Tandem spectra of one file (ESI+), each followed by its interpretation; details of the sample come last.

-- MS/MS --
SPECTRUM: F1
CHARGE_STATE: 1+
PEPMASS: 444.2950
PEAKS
81.0698 <7.2> [C6H9+]
84.0444 <45.2> [C4H6NO+]
102.0547 <22.7> [C4H8NO2+]
130.0496 <100.0> [C5H8NO3+]
148.0602 <72.0> [C5H10NO4+]
279.2310 <18.0> [C18H31O2+]
ID: Tentatively 2-(17-carboxyheptadecanoylamino)pentanedioic acid, O=C(O)CCCCCCCCCCCCCCCCC(=O)NC(CCC(=O)O)C(=O)O or a related isomer (C23H41NO7, [M+H]+). Likely class: Carboxylic acids and derivatives. Elutes at 276 s.
Possible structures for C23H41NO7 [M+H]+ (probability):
  2-(17-carboxyheptadecanoylamino)pentanedioic acid, O=C(O)CCCCCCCCCCCCCCCCC(=O)NC(CCC(=O)O)C(=O)O: 17%
  O=C(O)CCC(NC(=O)CCCCCCCC1OC1CCCCCCCCO)C(=O)O (in silico): 5%
  CCCCCCC(O)CC1OC1CCCCCCCC(=O)NC(CCC(=O)O)C(=O)O (in silico): 4%
  other: 74%

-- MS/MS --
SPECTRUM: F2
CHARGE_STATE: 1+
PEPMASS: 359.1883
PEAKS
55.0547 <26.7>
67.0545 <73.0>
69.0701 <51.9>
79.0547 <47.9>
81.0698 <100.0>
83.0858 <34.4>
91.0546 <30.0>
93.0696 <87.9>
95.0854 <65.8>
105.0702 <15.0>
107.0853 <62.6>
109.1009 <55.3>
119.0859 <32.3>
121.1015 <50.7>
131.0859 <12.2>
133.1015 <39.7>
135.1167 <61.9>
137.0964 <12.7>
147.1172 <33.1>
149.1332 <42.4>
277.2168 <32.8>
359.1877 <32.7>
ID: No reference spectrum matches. No confident formula. By mass alone: 137.0964 C9H13O+, 135.1167 C10H15+, 133.1015 C10H13+, 131.0859 C10H11+, 121.1015 C9H13+, 119.0859 C9H11+, 109.1009 C8H13+, 107.0853 C8H11+, 105.0702 C8H9+, 95.0854 C7H11+, 93.0696 C7H9+, 91.0546 C7H7+, 83.0858 C6H11+, 81.0698 C6H9+, 69.0701 C5H9+, 67.0545 C5H7+, 55.0547 C4H7+. Possible markers: 91.0546 (benzyl or tropylium). Elutes at 269 s.

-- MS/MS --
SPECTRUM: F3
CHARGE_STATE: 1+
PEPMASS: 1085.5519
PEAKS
85.0285 <49.5> [C4H5O2+]
91.0390 <9.8> [C3H7O3+]
95.0858 <13.0> [C7H11+]
97.0283 <23.5> [C5H5O2+]
101.0236 <26.3> [C4H5O3+]
109.1011 <13.6> [C8H13+]
127.0388 <55.4> [C6H7O3+]
135.1163 <11.5> [C10H15+]
141.0180 <39.5> [C6H5O4+]
145.0495 <93.0> [C6H9O4+]
149.1326 <13.8> [C11H17+]
163.0602 <13.0> [C6H11O5+]
175.1483 <12.7> [C13H19+]
177.1635 <28.1> [C13H21+]
187.1478 <10.9> [C14H19+]
189.1645 <15.2> [C14H21+]
201.1635 <36.4> [C15H21+]
203.1789 <43.3> [C15H23+]
215.1806 <8.6>
217.1947 <12.7> [C16H25+]
405.3521 <15.4> [C30H45+]
423.3618 <100.0> [C30H47O+]
ID: Likely formula C54H84O22 ([M+H]+, ion C54H85O22+). Elutes at 315 s.
Possible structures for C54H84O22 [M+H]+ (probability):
  CC1=C(O)C(=O)CC(OC2CC(C)(C)CC3C4=CCC5C6(C)CCC(OC7OC(C(=O)O)C(O)C(O)C7OC7OC(CO)C(O)C(O)C7OC7OC(CO)C(O)C(O)C7O)C(C)(CO)C6CCC5(C)C4(C)CCC23C)O1: 23%
  CC1=C(O)C(=O)CC(OC23CCC(C)(C)CC2C2=CCC4C5(C)CCC(OC6OC(C(=O)O)C(O)C(O)C6OC6OC(CO)C(O)C(O)C6OC6OC(CO)C(O)C(O)C6O)C(C)(CO)C5CCC4(C)C2(C)CC3C)O1: 3%
  other: 74%

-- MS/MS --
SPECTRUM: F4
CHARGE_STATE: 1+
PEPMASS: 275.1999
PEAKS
63.9449 <4.0>
81.0699 <7.9> [C6H9+]
105.0699 <11.5> [C8H9+]
119.0852 <25.1> [C9H11+]
131.0856 <6.2> [C10H11+]
133.1011 <11.4> [C10H13+]
145.1013 <10.2> [C11H13+]
147.1166 <22.4> [C11H15+]
159.1160 <7.3> [C12H15+]
173.1325 <5.4> [C13H17+]
275.1994 <100.0> [precursor]
ID: Ion formula C18H27O2+; adduct and structure open. A better scan would help confirm this. Elutes at 237 s.

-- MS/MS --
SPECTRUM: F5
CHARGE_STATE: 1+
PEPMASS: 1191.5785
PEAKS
81.0335 <13.9> [C5H5O+]
85.0284 <11.3> [C4H5O2+]
91.0386 <10.1> [C3H7O3+]
97.0283 <40.3> [C5H5O2+]
109.0283 <89.5> [C6H5O2+]
127.0388 <100.0> [C6H7O3+]
141.0181 <28.8> [C6H5O4+]
169.0492 <12.2> [C8H9O4+]
187.0598 <68.6> [C8H11O5+]
223.1481 <7.7> [C17H19+]
223.9817 <6.9>
229.0707 <13.8> [C10H13O6+]
247.0811 <35.9> [C10H15O7+]
331.9373 <6.6>
368.0816 <7.3>
421.3457 <9.3> [C30H45O+]
445.0388 <7.3> [C20H13O12+]
483.2329 <7.4> [C35H31O2+]
702.2271 <8.3>
710.2914 <8.2>
746.3281 <7.4>
1091.2261 <7.9>
ID: Likely formula C57H90O26 ([M+H]+, ion C57H91O26+). Likely class: Organooxygen compounds. Elutes at 247 s.
Possible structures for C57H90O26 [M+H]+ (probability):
  CC(=O)OCC1OC(OC2C(O)COC(OC3C(O)C(C)(C)CC4C5=CCC6C7(C)CCC(OC8OC(C(=O)O)C(O)C(O)C8OC8OC(CO)C(O)C(O)C8O)C(C)(CO)C7CCC6(C)C5(C)CCC43C)C2O)C(O)C(OC(C)=O)C1O (in silico): 7%
  CC(=O)OCC1OC(OC2C(O)COC(OC3C(O)C(C)(C)CC4C5=CCC6C7(C)CCC(OC8OC(C(=O)O)C(O)C(O)C8OC8OC(CO)C(O)C(O)C8O)C(C)(CO)C7CCC6(C)C5(C)CCC43C)C2O)C(O)C(O)C1OC(C)=O (in silico): 6%
  other: 87%

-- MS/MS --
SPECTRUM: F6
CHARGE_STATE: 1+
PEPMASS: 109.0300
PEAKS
53.0391 <44.3> [C4H5+ loss of C2O2]
67.0545 <35.3>
77.9988 <8.1>
79.0541 <4.8>
81.0335 <100.0> [C5H5O+ loss of CO]
81.0699 <11.7>
87.0040 <33.7>
109.0283 <52.9> [precursor]
ID: Likely formula C6H4O2 ([M+H]+, ion C6H5O2+). Elutes at 234 s.
Possible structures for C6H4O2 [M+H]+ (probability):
  1,4-benzoquinone, O=C1C=CC(=O)C=C1: 18%
  1,2-Benzoquinone, O=C1C=CC=CC1=O: 7%
  7-oxabicyclo[2.2.1]hepta-3,5-dien-2-one, O=C1C=C2C=CC1O2: 4%
  other: 71%

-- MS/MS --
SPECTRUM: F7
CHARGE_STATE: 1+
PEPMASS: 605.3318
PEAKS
85.0285 <4.7> [C4H5O2+]
143.0855 <6.4> [C11H11+]
157.1014 <4.0> [C12H13+]
169.1009 <4.0> [C13H13+]
251.1784 <43.4> [C19H23+]
269.1893 <100.0> [C19H25O+]
270.1961 <6.3>
353.2486 <6.8>
400.2931 <4.5>
411.2876 <15.6> [C27H39O3+]
429.3008 <5.5> [C27H41O4+]
ID: Best ion formula, uncertain: C33H49O10+. Elutes at 275 s.

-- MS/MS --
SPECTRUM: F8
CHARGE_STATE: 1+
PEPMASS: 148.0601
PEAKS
84.0444 <100.0> [C4H6NO+ loss of CH2O2 + H2O]
91.0541 <18.0>
91.9117 <4.6>
93.0699 <5.2>
102.0546 <30.4> [C4H8NO2+ loss of CH2O2]
105.0700 <4.6>
119.0494 <10.5>
119.0857 <4.9>
124.0148 <5.6>
130.0283 <20.9>
130.0497 <27.4> [C5H8NO3+ loss of H2O]
ID: [M+H]+ of C5H9NO4, probably glutamic acid, NC(CCC(=O)O)C(=O)O. Likely class: Carboxylic acids and derivatives. A better scan would help confirm this. Elutes at 241 s.
Possible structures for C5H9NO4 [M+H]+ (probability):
  glutamic acid, NC(CCC(=O)O)C(=O)O: 90%
  other: 10%

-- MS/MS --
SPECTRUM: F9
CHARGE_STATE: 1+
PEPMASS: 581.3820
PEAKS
81.0700 <42.0> [C6H9+]
95.0854 <100.0> [C7H11+]
107.0854 <59.1> [C8H11+]
109.1009 <91.0> [C8H13+]
119.0855 <36.6> [C9H11+]
121.1010 <55.2> [C9H13+]
133.1008 <54.4> [C10H13+]
135.1165 <45.7> [C10H15+]
147.1164 <38.8> [C11H15+]
149.1320 <30.7> [C11H17+]
159.1167 <36.7> [C12H15+]
161.1321 <36.1> [C12H17+]
163.1477 <34.4> [C12H19+]
175.1477 <37.5> [C13H19+]
177.1637 <49.9> [C13H21+]
187.1479 <34.7> [C14H19+]
189.1638 <59.1> [C14H21+]
201.1634 <46.7> [C15H21+]
203.1793 <40.9> [C15H23+]
215.1797 <37.8> [C16H23+]
229.1949 <34.7> [C17H25+]
581.3797 <32.7> [precursor]
ID: Best ion formula, uncertain: C36H53O6+. Elutes at 299 s.

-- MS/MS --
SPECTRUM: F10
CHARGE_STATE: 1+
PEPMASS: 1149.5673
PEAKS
69.0338 <17.0> [C4H5O+]
81.0336 <18.4> [C5H5O+]
85.0284 <61.7> [C4H5O2+]
91.0390 <9.0> [C3H7O3+]
95.0854 <17.7> [C7H11+]
97.0283 <38.4> [C5H5O2+]
103.0390 <9.4> [C4H7O3+]
107.0854 <7.6> [C8H11+]
109.0283 <59.1> [C6H5O2+]
109.1009 <7.5> [C8H13+]
127.0389 <100.0> [C6H7O3+]
135.1168 <8.2> [C10H15+]
141.0180 <57.0> [C6H5O4+]
145.0488 <31.2> [C6H9O4+]
163.0598 <7.5> [C6H11O5+]
169.0493 <25.6> [C8H9O4+]
177.1630 <7.4> [C13H21+]
187.0599 <81.2> [C8H11O5+]
205.0701 <73.2> [C8H13O6+]
319.1015 <7.7> [C13H19O9+]
421.3433 <30.8>
439.3544 <17.9>
ID: Tentatively CC(=O)OC1CC(C)(C)CC2C3=CCC4C5(C)CCC(OC6OC(C(=O)O)C(O)C(OC7OCC(O)C(O)C7OC7OC(CO)C(O)C(O)C7O)C6OC6OC(CO)C(O)C(O)C6O)C(C)(C)C5CCC4(C)C3(C)CC(O)C12CO or a related isomer (C55H88O25, [M+H]+). Elutes at 233 s.

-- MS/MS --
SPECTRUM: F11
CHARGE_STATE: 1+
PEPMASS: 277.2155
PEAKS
52.0686 <5.9>
64.9143 <6.2>
67.0546 <16.0> [C5H7+]
69.0700 <14.7> [C5H9+]
79.0542 <13.2> [C6H7+]
80.0406 <6.0>
81.0699 <11.9> [C6H9+]
83.0854 <9.2> [C6H11+]
93.0700 <56.5> [C7H9+]
95.0854 <10.5> [C7H11+]
107.0853 <27.6> [C8H11+]
121.1013 <14.0> [C9H13+]
135.1167 <27.9> [C10H15+]
147.1164 <11.0> [C11H15+]
149.1322 <13.5> [C11H17+]
161.1313 <8.6> [C12H17+]
277.2161 <100.0> [precursor]
ID: Likely the lipid FA 18:3;O (C18H30O3, [M+H-H2O]+). Elutes at 401 s.

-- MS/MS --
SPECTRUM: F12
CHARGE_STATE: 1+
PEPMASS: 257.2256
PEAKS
69.0701 <5.9> [C5H9+]
84.0383 <4.5>
95.0853 <8.4> [C7H11+]
109.1008 <8.2> [C8H13+]
121.1009 <6.2> [C9H13+]
133.1009 <6.7> [C10H13+]
136.0456 <5.7>
140.0677 <10.0>
147.1168 <22.7> [C11H15+]
159.1164 <8.4> [C12H15+ loss of C7H14]
173.1331 <8.1> [C13H17+ loss of C6H12]
180.1632 <5.4>
187.1482 <6.4> [C14H19+ loss of C5H10]
201.1643 <8.6> [C15H21+ loss of C4H8]
209.8958 <6.0>
257.2262 <100.0> [precursor]
ID: Best ion formula, uncertain: C19H29+. Elutes at 319 s.

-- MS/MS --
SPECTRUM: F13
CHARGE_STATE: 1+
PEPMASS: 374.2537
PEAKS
57.0270 <3.4>
60.0811 <7.1> [C3H10N+]
68.9899 <3.8>
69.0701 <5.6> [C5H9+]
85.0283 <10.3> [C4H5O2+]
91.1159 <3.8>
91.9124 <4.6>
93.0700 <4.5> [C7H9+]
97.0644 <6.4> [C6H9O+]
105.9585 <4.1>
107.0851 <5.7> [C8H11+]
135.1166 <39.2> [C10H15+]
153.1273 <9.9> [C10H17O+]
264.0696 <4.8>
281.7019 <4.8>
297.1693 <6.1> [C16H25O5+ loss of C3H11NO]
374.2521 <100.0> [precursor]
ID: Likely formula C19H35NO6 ([M+H]+, ion C19H36NO6+). Likely class: Fatty Acyls. Elutes at 214 s.

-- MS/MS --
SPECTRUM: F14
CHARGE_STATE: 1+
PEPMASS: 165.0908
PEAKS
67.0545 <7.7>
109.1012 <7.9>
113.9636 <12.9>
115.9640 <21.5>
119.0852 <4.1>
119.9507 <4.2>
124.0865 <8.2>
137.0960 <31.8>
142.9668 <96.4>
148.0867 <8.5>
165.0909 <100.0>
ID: Ion formula C10H13O2+; adduct and structure open. Elutes at 347 s.

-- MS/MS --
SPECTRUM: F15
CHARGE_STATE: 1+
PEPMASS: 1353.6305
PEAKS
61.0286 <6.8> [C2H5O2+]
69.0337 <8.7> [C4H5O+]
81.0336 <24.7> [C5H5O+]
85.0285 <22.7> [C4H5O2+]
91.0390 <8.8> [C3H7O3+]
97.0283 <34.7> [C5H5O2+]
109.0284 <87.7> [C6H5O2+]
127.0387 <100.0> [C6H7O3+]
141.0175 <11.7> [C6H5O4+]
145.0496 <10.3> [C6H9O4+]
169.0490 <13.7> [C8H9O4+]
187.0599 <69.9> [C8H11O5+]
189.1645 <6.6> [C14H21+]
223.0582 <8.0>
229.0701 <25.7> [C10H13O6+]
241.0712 <6.4> [C11H13O6+]
247.0802 <46.5> [C10H15O7+]
337.6551 <6.4>
621.0058 <7.6>
640.0229 <7.6>
748.8867 <6.4>
760.7737 <6.5>
ID: Likely formula C63H100O31 ([M+H]+, ion C63H101O31+). Elutes at 239 s.

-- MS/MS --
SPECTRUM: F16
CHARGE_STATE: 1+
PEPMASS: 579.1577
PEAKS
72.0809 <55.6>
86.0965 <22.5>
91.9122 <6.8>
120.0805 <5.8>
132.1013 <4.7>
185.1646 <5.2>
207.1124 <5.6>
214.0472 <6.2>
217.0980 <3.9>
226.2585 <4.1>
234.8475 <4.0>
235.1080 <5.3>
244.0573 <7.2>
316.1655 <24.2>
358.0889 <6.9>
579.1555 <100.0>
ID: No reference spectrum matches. Formula candidates: C27H28N2NaO11+ 0.40. By mass alone: 132.1013 C6H14NO2+, 120.0805 C8H10N+, 86.0965 C5H12N+, 72.0809 C4H10N+. Possible markers: 86.0965 (leucine or isoleucine immonium). Elutes at 223 s.

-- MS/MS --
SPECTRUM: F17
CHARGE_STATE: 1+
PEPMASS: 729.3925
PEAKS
69.0764 <5.3>
70.0654 <73.4> [C4H8N+]
86.0964 <26.8> [C5H12N+]
98.0597 <7.7> [C5H8NO+]
120.0806 <23.4> [C8H10N+]
129.8840 <5.6>
130.0648 <11.0> [C9H8N+]
141.1018 <9.1> [C7H13N2O+]
157.1345 <6.1>
167.1184 <7.1> [C9H15N2O+]
169.0969 <72.3> [C8H13N2O2+]
195.1120 <13.5> [C10H15N2O2+]
203.1387 <12.2> [C9H19N2O3+]
234.1236 <38.6> [C12H16N3O2+]
266.1498 <39.7> [C13H20N3O3+]
267.1514 <7.2>
300.1339 <9.8> [C16H18N3O3+]
359.1724 <27.6> [C19H19N8+]
379.2310 <9.2>
468.2812 <100.0> [C22H38N5O6+]
528.5230 <7.6>
594.1691 <7.3>
ID: Likely formula C35H52N8O9 ([M+H]+, ion C35H53N8O9+). Likely class: Polypeptides. Elutes at 206 s.
Possible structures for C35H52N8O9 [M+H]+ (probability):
  CC(C)CC(NC(=O)C(C)NC(=O)C1CCCN1C(=O)C1CCCN1C(=O)C(Cc1ccccc1)NC(=O)C(N)CC(N)=O)C(=O)NC(C)C(=O)O (in silico): 19%
  other: 81%

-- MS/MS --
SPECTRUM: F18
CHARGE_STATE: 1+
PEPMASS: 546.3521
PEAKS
71.0858 <8.7> [C5H11+]
75.0282 <4.4>
86.0965 <18.8> [C5H12N+]
89.0598 <11.0>
91.9115 <6.3>
104.1068 <100.0> [C5H14NO+]
110.1312 <5.2>
129.9166 <4.5>
129.9277 <4.6>
133.0854 <5.0>
136.8940 <5.1>
144.8919 <5.2>
146.9816 <10.5> [C2H5NaO4P+]
161.1565 <4.1>
178.8856 <5.3>
179.7914 <5.0>
313.1195 <4.3>
327.3109 <5.2>
361.3524 <5.0>
443.1802 <5.8>
487.2784 <31.5> [C23H45NaO7P+ loss of C3H9N]
ID: Tentatively the lipid LPC 18:0 (C26H54NO7P, [M+Na]+). Elutes at 415 s.

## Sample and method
Sample origin: Mus musculus
Mass spectrometer: Q Exactive
Extract: methanol-water (1:1)
Latitude and longitude as deposited: 42.06 N, 87.67 W
Time: post stress
Method: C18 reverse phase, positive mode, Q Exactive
Sleep: ad libitum
Strain: C57BL/6N
Material: stool
Treatment: MV
Data set: ONR Primary - Stool
